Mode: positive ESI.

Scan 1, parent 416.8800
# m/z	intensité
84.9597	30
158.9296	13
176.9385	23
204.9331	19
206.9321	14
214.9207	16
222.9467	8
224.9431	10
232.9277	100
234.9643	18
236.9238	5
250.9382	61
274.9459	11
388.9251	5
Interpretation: Likely inorganic or metal-containing ion. Observed at 0.2 min.

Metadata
Species: Homo sapiens
Acquired on: Q Exactive
Preparation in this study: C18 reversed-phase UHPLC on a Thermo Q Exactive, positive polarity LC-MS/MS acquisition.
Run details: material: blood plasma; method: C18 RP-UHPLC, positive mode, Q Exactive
Title: ONR HumanStudy
Accession: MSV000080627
